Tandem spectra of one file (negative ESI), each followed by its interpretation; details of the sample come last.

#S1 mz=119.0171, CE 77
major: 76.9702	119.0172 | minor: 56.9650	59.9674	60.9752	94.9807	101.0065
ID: Ion formula probably C4H7O2S-. RT 9.4 min.
Peaks: m/z 60.9752 CHOS- loss of C3H6O; m/z 76.9702 CHO2S- loss of C3H6; m/z 101.0065 C4H5OS- loss of H2O; m/z 119.0172 C4H7O2S- (precursor)

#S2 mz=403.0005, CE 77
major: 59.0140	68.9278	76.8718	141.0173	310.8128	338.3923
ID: Reads as salt cluster ion (C10H15O10Na3K-). This scan alone may not settle the call. RT 9.4 min.

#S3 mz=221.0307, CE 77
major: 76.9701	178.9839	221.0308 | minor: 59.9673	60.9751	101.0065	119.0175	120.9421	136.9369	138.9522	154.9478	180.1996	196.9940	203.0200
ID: Reads as inorganic or metal-containing ion. RT 9.4 min.

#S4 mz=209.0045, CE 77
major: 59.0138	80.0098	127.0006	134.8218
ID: Reads as salt cluster ion (C5H7O6Na2-). This scan alone may not settle the call. RT 9.4 min.

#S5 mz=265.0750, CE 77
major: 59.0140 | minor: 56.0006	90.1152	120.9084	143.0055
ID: Ion formula probably C10H17O6S-. This scan alone may not settle the call. RT 9.4 min.
Peaks: m/z 59.0140 C2H3O2-

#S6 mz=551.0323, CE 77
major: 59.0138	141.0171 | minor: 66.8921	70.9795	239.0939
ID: Reads as salt cluster ion (C14H21O14Na6-). This scan alone may not settle the call. RT 9.4 min.

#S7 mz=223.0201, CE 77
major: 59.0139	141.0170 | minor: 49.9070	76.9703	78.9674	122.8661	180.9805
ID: Reads as salt cluster ion (C6H9O6Na2-). RT 9.4 min.

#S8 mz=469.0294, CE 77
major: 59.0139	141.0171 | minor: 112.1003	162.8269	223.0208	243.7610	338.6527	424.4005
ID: Reads as salt cluster ion (C12H18O12Na5-). RT 9.4 min.

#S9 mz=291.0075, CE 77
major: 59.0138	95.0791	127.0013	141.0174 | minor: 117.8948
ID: Ion formula probably C7H14Cl2N2O4P-. This scan alone may not settle the call. RT 9.4 min.

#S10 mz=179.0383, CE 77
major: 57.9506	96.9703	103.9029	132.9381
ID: Reads as inorganic or metal-containing ion. RT 9.4 min.

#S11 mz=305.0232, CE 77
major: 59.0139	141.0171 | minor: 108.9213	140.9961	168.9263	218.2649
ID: Reads as salt cluster ion (C8H12O8Na3-). This scan alone may not settle the call. RT 9.4 min.

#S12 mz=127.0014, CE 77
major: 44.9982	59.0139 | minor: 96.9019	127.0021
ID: Reads as salt cluster ion (C3H4O4Na-). This scan alone may not settle the call. RT 9.4 min.

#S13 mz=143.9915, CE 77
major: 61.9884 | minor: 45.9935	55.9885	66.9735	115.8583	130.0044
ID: Reads as salt cluster ion (C2H3NO5Na-). This scan alone may not settle the call. RT 9.4 min.

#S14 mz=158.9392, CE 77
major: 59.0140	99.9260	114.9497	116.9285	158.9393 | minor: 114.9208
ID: Reads as inorganic or metal-containing ion. RT 9.4 min.

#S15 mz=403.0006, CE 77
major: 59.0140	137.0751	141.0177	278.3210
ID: Reads as salt cluster ion (C10H15O10Na3K-). This scan alone may not settle the call. RT 9.4 min.

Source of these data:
Source: Escherichia coli
MS platform: Thermo Orbitrap Exploris 240
Material: bacterial cell pellet
Strain: clinical isolate
Time: 4 h
Treatment: untreated growth control
Dataset: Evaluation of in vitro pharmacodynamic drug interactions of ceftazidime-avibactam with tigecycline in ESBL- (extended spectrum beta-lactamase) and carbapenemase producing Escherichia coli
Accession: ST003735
